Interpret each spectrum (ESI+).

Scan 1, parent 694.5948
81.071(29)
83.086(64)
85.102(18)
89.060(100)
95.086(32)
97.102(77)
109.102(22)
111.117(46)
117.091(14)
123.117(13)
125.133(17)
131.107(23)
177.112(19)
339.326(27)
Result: Small ions: 131.107 C7H15O2+, 125.133 C9H17+, 123.117 C9H15+, 117.091 C6H13O2+, 111.117 C8H15+, 109.102 C8H13+, 97.102 C7H13+, 95.086 C7H11+, 89.060 C4H9O2+, 85.102 C6H13+, 83.086 C6H11+, 81.071 C6H9+. Often a marker: 89.060 (polyethylene glycol unit); isomers are possible. Elutes at 11.3 min.

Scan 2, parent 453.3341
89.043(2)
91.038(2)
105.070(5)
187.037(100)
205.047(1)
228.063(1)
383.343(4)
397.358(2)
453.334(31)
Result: Ion C28H46NaO3+, likely [M+Na]+ of C28H46O3; structure open. Another ion of the same compound would help confirm this. Confidence 0.71. Elutes at 11.5 min.
Peak assignments: 453.334 C28H46NaO3+ precursor; 187.037 C9H8NaO3+; 105.070 C8H9+

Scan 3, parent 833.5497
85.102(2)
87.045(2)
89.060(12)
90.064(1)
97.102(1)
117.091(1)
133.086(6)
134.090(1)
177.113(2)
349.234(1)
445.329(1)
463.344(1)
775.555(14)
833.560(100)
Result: Small ions: 133.086 C6H13O3+, 117.091 C6H13O2+, 97.102 C7H13+, 89.060 C4H9O2+, 87.045 C4H7O2+, 85.102 C6H13+. Often a marker: 133.086 (polyethylene glycol unit), 89.060 (polyethylene glycol unit); isomers are possible. Elutes at 10.6 min.

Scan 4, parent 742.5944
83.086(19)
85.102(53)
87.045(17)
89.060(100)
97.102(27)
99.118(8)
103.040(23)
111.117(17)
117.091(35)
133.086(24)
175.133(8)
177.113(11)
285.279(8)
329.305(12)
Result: Small ions: 133.086 C6H13O3+, 117.091 C6H13O2+, 111.117 C8H15+, 103.040 C4H7O3+, 99.118 C7H15+, 97.102 C7H13+, 89.060 C4H9O2+, 87.045 C4H7O2+, 85.102 C6H13+, 83.086 C6H11+. Often a marker: 133.086 (polyethylene glycol unit), 89.060 (polyethylene glycol unit); isomers are possible. Elutes at 10.9 min.

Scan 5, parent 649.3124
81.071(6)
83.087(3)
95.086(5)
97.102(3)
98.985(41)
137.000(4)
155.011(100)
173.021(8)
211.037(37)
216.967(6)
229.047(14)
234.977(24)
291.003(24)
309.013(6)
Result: Tentative composition C27H55O13P2+. Confidence 0.61. Elutes at 13.8 min.
Peak assignments: 309.013 C6H15O10P2+; 291.003 C6H13O9P2+; 234.977 C3H9O8P2+; 229.047 C6H14O7P+; 216.967 C3H7O7P2+; 211.037 C6H12O6P+; 173.021 C3H10O6P+; 155.011 C3H8O5P+; 98.985 H4O4P+; 95.086 C7H11+; 81.071 C6H9+

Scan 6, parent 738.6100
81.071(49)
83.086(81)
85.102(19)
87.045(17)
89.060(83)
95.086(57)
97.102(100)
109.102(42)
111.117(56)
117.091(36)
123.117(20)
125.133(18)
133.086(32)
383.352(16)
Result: Tentative composition C40H84NO10+. Another ion of the same compound would help confirm this. Confidence 0.79. Elutes at 11.2 min.
Peak assignments: 383.352 C24H47O3+; 125.133 C9H17+; 123.117 C9H15+; 117.091 C6H13O2+; 111.117 C8H15+; 109.102 C8H13+; 97.102 C7H13+; 95.086 C7H11+; 87.045 C4H7O2+; 85.102 C6H13+; 83.086 C6H11+; 81.071 C6H9+

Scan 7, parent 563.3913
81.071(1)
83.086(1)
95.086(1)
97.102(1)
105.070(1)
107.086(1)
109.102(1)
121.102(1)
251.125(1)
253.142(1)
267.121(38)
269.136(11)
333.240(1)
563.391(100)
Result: Formula candidates: C28H55N2O9+, score 0.25; C31H56NaO7+, score 0.16. Elutes at 10.7 min.

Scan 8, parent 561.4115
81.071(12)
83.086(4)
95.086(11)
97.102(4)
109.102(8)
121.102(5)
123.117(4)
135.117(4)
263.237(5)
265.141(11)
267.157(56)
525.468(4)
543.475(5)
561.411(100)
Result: Tentative composition C32H58NaO6+. Another ion of the same compound would help confirm this. Confidence 0.71. Elutes at 11.2 min.
Peak assignments: 561.411 C32H58NaO6+ precursor; 267.157 C13H24NaO4+; 265.141 C13H22NaO4+; 263.237 C18H31O+; 135.117 C10H15+; 123.117 C9H15+; 121.102 C9H13+; 109.102 C8H13+; 97.102 C7H13+; 95.086 C7H11+; 83.086 C6H11+; 81.071 C6H9+

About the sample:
Source: Mus musculus
MS platform: Q Exactive
Study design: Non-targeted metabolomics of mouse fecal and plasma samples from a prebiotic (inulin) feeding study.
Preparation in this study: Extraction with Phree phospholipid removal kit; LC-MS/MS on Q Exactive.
Material: feces
Treatment: inulin prebiotic
Extract: Phree phospholipid removal kit
Data set: Plasma and Fecal Samples
Tags: metabolomics, plasma
MassIVE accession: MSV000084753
